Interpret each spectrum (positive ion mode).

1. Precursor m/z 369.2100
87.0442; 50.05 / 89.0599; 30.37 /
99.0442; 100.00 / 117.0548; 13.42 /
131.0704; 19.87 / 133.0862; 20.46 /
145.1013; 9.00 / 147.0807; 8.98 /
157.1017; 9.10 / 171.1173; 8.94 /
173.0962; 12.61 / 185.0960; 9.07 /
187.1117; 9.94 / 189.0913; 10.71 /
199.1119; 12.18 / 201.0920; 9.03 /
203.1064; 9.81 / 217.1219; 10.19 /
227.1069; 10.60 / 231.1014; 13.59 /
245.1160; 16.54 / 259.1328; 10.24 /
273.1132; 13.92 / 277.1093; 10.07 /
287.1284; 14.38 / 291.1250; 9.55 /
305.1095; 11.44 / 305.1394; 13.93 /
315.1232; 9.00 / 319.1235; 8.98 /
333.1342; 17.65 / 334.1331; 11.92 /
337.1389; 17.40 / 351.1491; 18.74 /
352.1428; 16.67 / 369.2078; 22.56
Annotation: By mass alone: 133.0862 C6H13O3+, 131.0704 C6H11O3+, 99.0442 C5H7O2+, 89.0599 C4H9O2+, 87.0442 C4H7O2+. Formula candidates: C20H33O4S+ (score 0.12, explains 52%). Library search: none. Retention time: 267 s.

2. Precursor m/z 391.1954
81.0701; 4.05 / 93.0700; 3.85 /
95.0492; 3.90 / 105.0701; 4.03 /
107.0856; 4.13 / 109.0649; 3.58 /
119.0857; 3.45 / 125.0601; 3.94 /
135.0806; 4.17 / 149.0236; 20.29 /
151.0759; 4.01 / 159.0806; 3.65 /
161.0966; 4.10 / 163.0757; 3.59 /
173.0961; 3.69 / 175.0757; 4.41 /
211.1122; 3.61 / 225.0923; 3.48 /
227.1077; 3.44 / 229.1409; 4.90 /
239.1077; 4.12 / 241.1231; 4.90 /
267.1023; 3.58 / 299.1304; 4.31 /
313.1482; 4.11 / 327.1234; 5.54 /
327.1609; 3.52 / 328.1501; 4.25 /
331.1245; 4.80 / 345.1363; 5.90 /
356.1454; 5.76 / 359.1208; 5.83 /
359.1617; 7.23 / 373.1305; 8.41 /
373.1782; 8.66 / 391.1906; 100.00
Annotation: Losses from the precursor: C6H6 to 313.1482. By mass alone: 151.0759 C9H11O2+, 135.0806 C9H11O+, 107.0856 C8H11+, 105.0701 C8H9+, 81.0701 C6H9+. No formula scored well. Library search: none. Retention time: 269 s.

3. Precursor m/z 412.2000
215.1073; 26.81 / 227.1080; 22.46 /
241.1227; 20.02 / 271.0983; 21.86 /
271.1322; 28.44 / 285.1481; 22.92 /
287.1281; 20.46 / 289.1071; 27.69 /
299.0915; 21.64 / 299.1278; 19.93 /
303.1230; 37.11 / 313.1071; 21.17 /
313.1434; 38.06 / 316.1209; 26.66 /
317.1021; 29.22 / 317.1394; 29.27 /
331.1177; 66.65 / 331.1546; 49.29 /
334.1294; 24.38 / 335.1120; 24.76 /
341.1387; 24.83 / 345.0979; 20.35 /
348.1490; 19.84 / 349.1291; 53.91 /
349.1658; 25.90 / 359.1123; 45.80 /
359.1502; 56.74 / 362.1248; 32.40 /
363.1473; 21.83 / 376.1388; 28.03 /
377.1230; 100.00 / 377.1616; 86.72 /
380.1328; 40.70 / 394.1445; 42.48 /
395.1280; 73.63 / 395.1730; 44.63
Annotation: Losses from the precursor: NH3 to 395.1730. No formula scored well. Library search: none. Retention time: 274 s.

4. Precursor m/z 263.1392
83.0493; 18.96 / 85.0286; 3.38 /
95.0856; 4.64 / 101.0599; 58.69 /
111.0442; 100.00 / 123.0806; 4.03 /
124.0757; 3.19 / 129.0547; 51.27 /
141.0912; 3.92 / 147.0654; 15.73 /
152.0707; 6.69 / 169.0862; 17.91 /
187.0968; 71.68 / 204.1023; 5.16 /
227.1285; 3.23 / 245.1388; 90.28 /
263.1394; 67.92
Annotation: Ion formula probably C14H19N2O3+. This ion alone may not settle the call. Confidence 0.79. Retention time: 276 s.

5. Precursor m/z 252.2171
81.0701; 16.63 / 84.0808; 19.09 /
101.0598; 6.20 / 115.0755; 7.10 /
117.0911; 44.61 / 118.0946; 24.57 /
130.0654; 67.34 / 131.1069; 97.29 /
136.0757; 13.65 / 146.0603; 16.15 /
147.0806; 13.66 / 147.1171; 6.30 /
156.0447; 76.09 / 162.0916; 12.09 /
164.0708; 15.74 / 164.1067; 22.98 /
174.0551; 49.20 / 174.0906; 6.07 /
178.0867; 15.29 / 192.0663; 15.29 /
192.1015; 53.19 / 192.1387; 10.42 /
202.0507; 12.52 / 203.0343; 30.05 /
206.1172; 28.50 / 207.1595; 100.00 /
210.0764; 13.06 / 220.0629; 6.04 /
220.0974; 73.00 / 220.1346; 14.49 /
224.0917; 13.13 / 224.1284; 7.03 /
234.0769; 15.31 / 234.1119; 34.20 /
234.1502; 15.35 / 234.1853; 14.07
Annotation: Losses from the precursor: C2H7N to 207.1595. Fragment formulas: 207.1595 C10H23O4+, 131.1069 C7H15O2+, 117.0911 C6H13O2+, 115.0755 C6H11O2+, 101.0598 C5H9O2+, 81.0701 C6H9+. C12H30NO4+; most likely C12H26O4 as [M+NH4]+. No structure assigned. Retention time: 278 s.

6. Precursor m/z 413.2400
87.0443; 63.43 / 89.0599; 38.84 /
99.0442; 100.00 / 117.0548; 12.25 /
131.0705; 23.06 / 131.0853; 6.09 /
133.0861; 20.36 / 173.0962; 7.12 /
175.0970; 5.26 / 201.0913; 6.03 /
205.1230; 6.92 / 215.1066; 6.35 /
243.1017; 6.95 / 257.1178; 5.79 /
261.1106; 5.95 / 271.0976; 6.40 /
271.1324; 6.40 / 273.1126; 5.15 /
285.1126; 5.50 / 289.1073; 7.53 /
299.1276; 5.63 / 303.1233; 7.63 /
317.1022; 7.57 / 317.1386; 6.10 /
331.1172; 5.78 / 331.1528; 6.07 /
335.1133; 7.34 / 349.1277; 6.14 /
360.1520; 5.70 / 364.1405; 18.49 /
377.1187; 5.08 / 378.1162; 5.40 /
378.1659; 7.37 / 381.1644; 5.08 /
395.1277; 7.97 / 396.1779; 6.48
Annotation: Tentatively COC(=O)CCOCCOCCOCCOCCOCCOCCOCCO or a related isomer (C18H36O10, [M+H]+). Confidence 0.51. Retention time: 281 s.
Candidates for C18H36O10 [M+H]+, with the chance of each: COC(=O)CCOCCOCCOCCOCCOCCOCCOCCO, p=40% | not listed, p=60%

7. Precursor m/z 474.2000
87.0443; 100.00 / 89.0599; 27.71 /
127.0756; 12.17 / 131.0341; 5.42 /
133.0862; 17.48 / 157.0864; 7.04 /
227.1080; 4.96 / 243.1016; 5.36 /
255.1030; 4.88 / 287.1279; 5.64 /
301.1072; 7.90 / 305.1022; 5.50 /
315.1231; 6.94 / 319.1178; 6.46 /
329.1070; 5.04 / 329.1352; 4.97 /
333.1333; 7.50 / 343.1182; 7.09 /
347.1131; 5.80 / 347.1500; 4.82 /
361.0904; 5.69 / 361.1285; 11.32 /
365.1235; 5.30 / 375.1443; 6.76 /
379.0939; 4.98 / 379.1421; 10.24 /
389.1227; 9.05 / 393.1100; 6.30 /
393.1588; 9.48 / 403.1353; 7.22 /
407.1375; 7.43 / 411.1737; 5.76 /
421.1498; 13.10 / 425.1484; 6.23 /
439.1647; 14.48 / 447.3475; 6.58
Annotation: Ion formula probably C21H32NO11+. Confidence 0.65. Retention time: 286 s.

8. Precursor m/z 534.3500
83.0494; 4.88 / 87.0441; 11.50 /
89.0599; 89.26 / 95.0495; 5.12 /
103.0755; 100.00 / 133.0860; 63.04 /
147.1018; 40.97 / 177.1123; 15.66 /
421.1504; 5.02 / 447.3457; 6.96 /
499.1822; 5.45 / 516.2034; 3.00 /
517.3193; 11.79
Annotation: Assigned ions: 133.0860 C6H13O3+, 103.0755 C5H11O2+, 89.0599 C4H9O2+. Likely COCCOCCOCCOCCOCCOCCOCCOCCOCCOCCOCCO (C23H48O12, [M+NH4]+). Likely class: Organooxygen compounds. Confidence 0.75. Retention time: 289 s.
Candidates for C23H48O12 [M+NH4]+, with the chance of each: COCCOCCOCCOCCOCCOCCOCCOCCOCCOCCOCCO, p=75% | not listed, p=25%

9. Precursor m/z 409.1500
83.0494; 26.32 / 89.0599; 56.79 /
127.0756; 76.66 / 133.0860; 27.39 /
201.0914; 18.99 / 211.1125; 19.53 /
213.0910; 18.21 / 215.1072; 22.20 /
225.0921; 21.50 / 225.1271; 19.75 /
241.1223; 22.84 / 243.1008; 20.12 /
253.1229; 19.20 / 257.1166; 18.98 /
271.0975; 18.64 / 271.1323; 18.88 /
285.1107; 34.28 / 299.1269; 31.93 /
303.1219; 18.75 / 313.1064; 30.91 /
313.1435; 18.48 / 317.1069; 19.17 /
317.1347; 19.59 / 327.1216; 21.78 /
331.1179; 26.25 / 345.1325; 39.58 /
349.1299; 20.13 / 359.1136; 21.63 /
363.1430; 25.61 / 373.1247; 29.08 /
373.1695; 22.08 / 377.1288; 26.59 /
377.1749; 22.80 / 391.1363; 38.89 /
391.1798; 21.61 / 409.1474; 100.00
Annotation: Losses from the precursor: C2H4O2 to 349.1299. By mass alone: 133.0860 C6H13O3+, 127.0756 C7H11O2+, 89.0599 C4H9O2+, 83.0494 C5H7O+. No formula scored well. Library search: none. Retention time: 290 s.

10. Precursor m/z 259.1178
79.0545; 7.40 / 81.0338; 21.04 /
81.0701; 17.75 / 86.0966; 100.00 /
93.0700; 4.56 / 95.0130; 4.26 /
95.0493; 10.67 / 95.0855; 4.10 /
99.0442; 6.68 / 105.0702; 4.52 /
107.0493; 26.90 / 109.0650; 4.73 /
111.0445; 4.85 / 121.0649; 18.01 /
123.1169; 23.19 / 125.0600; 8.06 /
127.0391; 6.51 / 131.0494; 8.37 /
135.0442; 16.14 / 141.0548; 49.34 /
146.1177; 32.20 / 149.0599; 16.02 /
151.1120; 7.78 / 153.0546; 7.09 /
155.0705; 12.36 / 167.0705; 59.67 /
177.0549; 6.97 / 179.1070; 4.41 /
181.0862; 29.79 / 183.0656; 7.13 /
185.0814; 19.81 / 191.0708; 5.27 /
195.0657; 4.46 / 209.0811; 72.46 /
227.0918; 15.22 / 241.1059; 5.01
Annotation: Losses from the precursor: CH4O to 227.0918. By mass alone: 141.0548 C7H9O3+, 123.1169 C9H15+, 107.0493 C7H7O+, 86.0966 C5H12N+, 81.0338 C5H5O+. No formula scored well. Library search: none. Retention time: 291 s.

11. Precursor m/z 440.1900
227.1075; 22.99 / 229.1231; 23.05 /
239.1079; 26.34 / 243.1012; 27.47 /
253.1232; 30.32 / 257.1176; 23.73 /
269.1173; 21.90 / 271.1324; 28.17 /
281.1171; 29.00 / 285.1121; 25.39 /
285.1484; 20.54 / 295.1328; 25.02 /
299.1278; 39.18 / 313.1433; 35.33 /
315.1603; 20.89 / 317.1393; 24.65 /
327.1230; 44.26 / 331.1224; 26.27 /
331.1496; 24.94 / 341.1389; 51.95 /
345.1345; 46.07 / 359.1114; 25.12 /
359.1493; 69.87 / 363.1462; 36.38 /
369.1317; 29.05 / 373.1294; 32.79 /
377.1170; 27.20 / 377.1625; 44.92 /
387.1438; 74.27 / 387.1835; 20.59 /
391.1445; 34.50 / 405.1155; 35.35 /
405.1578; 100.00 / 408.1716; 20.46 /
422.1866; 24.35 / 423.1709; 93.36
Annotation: C21H30NO9+; most likely C21H26O9 as [M+NH4]+. No structure assigned. Confidence 0.95. Retention time: 294 s.

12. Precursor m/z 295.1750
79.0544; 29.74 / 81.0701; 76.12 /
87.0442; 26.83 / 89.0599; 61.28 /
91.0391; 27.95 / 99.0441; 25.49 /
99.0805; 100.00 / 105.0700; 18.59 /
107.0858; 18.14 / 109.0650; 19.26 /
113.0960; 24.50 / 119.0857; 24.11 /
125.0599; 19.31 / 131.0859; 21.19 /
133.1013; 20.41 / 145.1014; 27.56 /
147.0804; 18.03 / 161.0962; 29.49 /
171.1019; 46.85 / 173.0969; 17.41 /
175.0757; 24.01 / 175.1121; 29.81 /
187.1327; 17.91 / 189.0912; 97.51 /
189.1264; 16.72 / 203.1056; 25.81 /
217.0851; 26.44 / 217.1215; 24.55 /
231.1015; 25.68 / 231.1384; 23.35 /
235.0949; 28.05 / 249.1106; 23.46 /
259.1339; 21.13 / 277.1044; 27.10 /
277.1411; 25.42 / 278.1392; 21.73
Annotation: C13H27O7+; most likely C13H26O7 as [M+H]+. No structure assigned. This scan alone may not settle the call. Confidence 0.80. Retention time: 295 s.

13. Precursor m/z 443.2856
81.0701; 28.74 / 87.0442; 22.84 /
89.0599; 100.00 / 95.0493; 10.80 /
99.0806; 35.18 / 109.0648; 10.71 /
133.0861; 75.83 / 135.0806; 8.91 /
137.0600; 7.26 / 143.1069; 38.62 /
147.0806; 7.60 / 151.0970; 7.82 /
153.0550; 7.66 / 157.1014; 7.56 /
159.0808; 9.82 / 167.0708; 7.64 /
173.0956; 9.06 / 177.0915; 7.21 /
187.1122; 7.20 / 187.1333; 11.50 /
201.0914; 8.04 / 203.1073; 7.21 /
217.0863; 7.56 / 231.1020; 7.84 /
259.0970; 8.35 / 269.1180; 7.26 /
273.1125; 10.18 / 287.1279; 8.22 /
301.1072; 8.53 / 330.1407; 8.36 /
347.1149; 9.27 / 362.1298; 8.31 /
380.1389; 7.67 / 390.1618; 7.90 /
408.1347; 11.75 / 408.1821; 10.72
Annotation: Ion formula probably C20H43O10+. This ion alone may not settle the call. Confidence 0.73. Retention time: 296 s.

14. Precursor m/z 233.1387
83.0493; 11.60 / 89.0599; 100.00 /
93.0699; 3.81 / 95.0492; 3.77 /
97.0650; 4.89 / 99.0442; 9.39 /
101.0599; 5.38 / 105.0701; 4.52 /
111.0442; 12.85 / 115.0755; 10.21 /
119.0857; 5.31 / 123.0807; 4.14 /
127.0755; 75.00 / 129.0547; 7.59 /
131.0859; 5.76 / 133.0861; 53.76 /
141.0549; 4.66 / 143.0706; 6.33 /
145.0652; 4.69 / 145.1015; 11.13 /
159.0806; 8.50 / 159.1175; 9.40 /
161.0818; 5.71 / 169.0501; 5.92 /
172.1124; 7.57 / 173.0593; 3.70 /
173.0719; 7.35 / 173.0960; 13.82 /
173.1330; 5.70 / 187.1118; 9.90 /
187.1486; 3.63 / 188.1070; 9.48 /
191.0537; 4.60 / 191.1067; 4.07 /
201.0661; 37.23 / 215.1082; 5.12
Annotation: C11H21O5+; most likely C11H20O5 as [M+H]+. No structure assigned. Confidence 0.87. Retention time: 298 s.

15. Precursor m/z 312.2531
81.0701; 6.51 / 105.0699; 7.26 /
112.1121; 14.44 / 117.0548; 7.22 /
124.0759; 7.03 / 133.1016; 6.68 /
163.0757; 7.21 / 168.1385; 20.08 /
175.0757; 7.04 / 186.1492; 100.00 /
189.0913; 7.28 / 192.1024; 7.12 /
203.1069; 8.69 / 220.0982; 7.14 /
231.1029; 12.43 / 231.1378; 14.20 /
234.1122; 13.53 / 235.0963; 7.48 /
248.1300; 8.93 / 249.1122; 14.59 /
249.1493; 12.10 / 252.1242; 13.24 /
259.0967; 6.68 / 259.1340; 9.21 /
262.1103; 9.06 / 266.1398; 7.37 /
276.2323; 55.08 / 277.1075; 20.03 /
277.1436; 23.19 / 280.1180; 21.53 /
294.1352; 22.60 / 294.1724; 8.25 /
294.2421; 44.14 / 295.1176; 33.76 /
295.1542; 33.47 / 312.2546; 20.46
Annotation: Losses from the precursor: H2O to 294.2421, 2 H2O to 276.2323. C18H34NO3+; most likely C18H33NO3 as [M+H]+. No structure assigned. Retention time: 302 s.

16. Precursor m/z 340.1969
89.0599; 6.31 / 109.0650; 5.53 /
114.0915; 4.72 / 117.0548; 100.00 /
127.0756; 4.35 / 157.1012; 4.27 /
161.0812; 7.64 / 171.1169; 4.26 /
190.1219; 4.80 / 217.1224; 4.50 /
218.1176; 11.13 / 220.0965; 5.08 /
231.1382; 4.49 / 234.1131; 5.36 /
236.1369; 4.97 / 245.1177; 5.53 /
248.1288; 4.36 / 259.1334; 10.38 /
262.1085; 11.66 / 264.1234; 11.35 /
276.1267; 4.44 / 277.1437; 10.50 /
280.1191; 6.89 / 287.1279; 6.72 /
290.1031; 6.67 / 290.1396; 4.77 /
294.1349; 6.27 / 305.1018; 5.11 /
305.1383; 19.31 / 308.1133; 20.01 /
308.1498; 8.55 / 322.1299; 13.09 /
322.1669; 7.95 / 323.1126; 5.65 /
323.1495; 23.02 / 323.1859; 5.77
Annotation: Peaks explained: 161.0812 C7H13O4+, 117.0548 C5H9O3+. Ion formula probably C14H30NO8+. Retention time: 308 s.

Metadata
Source given for the study: environmental samples
Instrument: Q Exactive
Setting: coral reef, Moorea
Extract: solid-phase extraction (PPL)
Material: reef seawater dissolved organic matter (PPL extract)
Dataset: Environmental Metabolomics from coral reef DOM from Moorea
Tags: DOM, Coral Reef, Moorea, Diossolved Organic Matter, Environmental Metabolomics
